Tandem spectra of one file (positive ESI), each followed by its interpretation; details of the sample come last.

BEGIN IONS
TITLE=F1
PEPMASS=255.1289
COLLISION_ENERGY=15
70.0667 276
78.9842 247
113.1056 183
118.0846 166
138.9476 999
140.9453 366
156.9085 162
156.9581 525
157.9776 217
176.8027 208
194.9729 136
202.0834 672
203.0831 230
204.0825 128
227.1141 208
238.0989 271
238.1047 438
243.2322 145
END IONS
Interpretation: Formula: undetermined. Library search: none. RT = 12.7 min

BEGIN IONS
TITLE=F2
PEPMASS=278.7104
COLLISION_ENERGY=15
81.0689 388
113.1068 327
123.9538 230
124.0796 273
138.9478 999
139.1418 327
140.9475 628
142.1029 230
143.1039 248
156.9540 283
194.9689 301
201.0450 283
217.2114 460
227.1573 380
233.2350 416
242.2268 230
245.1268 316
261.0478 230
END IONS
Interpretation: Formula: undetermined. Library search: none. RT = 12.8 min

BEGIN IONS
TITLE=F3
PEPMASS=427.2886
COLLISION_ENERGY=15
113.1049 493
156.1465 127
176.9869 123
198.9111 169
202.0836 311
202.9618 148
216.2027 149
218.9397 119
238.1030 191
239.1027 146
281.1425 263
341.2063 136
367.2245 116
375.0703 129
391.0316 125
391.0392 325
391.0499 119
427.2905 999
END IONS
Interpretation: Formula: undetermined. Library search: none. The spectrum may be mixed. RT = 12.7 min

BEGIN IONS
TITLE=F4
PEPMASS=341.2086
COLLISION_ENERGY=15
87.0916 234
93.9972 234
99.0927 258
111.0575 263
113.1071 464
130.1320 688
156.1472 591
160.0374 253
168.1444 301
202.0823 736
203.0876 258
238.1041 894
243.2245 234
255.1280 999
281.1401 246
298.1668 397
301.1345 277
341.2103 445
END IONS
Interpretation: Formula: undetermined. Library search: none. RT = 12.7 min

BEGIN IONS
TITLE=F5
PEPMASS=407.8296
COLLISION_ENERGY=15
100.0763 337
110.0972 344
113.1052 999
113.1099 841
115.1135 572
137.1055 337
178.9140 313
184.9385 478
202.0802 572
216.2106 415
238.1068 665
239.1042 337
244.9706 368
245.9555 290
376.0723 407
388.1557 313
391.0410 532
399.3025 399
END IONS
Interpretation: Formula: undetermined. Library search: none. The spectrum may be mixed. RT = 12.8 min

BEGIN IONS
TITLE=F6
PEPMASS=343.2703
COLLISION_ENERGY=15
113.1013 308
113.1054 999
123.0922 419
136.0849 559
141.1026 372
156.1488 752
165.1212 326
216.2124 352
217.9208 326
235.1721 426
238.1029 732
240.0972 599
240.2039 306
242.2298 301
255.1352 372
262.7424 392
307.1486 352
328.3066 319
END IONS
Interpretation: Formula: undetermined. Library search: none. The spectrum may be mixed. RT = 12.7 min

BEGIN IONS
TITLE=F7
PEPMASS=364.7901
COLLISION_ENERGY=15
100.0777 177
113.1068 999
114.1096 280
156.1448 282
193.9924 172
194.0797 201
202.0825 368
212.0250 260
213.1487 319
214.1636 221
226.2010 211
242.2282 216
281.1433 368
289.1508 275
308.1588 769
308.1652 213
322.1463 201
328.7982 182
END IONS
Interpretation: Formula: undetermined. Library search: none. The spectrum may be mixed. RT = 12.7 min

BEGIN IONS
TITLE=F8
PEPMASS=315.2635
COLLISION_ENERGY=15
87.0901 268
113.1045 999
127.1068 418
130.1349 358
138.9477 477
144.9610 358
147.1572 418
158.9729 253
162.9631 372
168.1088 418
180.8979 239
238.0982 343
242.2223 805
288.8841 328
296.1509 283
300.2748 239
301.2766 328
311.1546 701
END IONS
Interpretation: Formula: undetermined. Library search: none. The spectrum may be mixed. RT = 12.7 min

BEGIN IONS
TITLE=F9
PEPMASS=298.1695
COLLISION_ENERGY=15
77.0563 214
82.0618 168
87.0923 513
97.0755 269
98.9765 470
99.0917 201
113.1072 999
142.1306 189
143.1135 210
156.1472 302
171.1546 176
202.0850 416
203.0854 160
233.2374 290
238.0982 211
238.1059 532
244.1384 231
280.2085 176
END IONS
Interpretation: Neutral losses: 3 H2O to 244.1384. Formula: undetermined. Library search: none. RT = 12.8 min

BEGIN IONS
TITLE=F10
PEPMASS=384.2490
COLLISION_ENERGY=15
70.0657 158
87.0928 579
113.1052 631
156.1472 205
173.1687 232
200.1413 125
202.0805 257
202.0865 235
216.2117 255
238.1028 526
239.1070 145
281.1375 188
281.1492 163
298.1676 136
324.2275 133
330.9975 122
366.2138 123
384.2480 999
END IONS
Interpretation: Neutral losses: C2H4O2 to 324.2275. Formula: undetermined. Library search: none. RT = 12.8 min

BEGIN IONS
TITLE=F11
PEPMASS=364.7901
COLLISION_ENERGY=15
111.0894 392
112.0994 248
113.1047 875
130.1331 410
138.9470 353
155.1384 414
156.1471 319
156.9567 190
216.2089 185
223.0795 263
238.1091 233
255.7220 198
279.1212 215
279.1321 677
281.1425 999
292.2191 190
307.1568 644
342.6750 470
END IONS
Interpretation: Formula: undetermined. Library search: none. The spectrum may be mixed. RT = 12.7 min

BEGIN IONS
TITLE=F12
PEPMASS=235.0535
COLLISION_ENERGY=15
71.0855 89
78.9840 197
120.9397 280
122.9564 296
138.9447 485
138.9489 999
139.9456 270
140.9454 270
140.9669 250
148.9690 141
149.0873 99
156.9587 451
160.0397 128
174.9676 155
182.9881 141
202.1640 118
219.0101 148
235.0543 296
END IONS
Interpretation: Formula: undetermined. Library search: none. RT = 12.7 min

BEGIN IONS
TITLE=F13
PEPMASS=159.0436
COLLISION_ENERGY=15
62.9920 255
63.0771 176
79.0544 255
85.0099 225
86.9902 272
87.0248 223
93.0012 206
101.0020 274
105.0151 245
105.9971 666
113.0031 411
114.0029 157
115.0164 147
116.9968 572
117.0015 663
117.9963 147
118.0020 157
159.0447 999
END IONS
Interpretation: Neutral losses: C3H6 to 116.9968. Formula: undetermined. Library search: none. RT = 12.7 min

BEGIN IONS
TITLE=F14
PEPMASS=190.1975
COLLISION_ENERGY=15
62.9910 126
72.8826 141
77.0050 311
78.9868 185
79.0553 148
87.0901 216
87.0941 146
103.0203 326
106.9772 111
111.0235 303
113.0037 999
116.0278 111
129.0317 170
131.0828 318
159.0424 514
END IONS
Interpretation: Formula: undetermined. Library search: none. RT = 12.6 min

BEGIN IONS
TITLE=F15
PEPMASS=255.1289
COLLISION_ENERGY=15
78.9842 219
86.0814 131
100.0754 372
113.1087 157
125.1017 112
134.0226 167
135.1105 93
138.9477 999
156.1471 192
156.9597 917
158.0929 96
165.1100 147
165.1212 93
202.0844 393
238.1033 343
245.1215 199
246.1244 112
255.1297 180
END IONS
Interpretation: Neutral losses: NH3 to 238.1033. Formula: undetermined. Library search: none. RT = 12.7 min

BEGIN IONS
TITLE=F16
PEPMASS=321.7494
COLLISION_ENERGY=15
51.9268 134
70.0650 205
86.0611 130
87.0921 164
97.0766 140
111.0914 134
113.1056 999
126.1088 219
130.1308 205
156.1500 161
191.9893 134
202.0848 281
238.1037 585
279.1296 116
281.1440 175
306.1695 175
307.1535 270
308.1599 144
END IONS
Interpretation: Formula: undetermined. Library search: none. The spectrum may be mixed. RT = 12.7 min

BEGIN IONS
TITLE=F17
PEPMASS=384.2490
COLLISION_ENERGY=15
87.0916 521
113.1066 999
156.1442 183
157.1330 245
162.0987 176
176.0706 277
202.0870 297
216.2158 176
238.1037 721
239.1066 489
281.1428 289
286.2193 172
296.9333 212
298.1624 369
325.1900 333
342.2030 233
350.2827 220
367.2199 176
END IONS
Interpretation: Neutral losses: NH3 to 367.2199, C3H6 to 342.2030. Ranked ion formulas (unconfirmed): C19H34N3O5+ (score 0.56, explains 69%). If right, neutral C19H33N3O5, [M+H]+. If C19H34N3O5+: main product ions: 367.2199 C19H31N2O5+, 342.2030 C16H28N3O5+, 298.1624 C15H24NO5+, 238.1037 C12H16NO4+, 202.0870 C12H12NO2+, 176.0706 C10H10NO2+, 157.1330 C8H17N2O+, 113.1066 C6H13N2+, 87.0916 C4H11N2+. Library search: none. RT = 12.8 min

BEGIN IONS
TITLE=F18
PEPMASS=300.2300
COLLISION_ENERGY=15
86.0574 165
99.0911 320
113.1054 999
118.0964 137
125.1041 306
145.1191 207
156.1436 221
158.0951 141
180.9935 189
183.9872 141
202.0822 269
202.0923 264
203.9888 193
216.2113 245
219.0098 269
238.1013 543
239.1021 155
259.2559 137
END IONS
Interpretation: Formula: undetermined. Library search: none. The spectrum may be mixed. RT = 12.8 min

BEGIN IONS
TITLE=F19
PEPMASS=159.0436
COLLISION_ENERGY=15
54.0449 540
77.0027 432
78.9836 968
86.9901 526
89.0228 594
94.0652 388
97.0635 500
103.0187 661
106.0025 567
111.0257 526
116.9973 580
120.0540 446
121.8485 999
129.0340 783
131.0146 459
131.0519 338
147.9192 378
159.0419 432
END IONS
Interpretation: Neutral losses: CH2O to 129.0340, C3H6 to 116.9973. Formula: undetermined. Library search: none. RT = 12.6 min

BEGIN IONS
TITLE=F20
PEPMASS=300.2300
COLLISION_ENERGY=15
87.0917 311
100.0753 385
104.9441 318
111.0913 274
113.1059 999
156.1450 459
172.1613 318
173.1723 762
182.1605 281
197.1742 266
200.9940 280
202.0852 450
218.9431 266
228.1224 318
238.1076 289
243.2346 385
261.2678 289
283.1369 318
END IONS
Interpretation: Formula: undetermined. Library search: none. The spectrum may be mixed. RT = 12.8 min

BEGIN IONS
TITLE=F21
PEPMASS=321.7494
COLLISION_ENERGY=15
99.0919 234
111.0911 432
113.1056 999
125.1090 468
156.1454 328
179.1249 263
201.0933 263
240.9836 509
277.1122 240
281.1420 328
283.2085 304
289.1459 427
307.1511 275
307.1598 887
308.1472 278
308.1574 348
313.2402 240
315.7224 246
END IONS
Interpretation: Formula: undetermined. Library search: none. The spectrum may be mixed. RT = 12.7 min

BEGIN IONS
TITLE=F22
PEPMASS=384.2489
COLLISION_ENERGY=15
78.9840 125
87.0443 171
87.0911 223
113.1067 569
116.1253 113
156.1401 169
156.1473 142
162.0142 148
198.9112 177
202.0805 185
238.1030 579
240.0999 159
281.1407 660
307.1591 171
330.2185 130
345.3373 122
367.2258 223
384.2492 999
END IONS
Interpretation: Neutral losses: 3 H2O to 330.2185. Formula: undetermined. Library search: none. RT = 12.6 min

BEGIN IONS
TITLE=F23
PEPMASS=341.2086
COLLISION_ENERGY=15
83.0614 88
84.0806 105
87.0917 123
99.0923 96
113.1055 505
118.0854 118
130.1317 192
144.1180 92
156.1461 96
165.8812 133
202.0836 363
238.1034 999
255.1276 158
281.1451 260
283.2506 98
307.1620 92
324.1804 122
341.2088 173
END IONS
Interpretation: Neutral losses: NH3 to 324.1804. Formula: undetermined. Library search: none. RT = 12.7 min

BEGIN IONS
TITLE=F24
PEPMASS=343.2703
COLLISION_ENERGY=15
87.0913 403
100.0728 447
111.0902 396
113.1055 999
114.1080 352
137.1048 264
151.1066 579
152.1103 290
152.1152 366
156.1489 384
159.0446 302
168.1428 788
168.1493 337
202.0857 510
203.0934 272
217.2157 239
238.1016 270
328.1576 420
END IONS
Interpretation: Formula: undetermined. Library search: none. The spectrum may be mixed. RT = 12.7 min

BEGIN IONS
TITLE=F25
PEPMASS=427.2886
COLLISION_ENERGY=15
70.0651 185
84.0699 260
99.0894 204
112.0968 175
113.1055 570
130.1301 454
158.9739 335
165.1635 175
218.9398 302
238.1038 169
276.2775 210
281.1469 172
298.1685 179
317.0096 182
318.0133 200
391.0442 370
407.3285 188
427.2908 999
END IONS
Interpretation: Formula: undetermined. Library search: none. The spectrum may be mixed. RT = 12.7 min

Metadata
MS platform: Waters SYNAPT G2-S
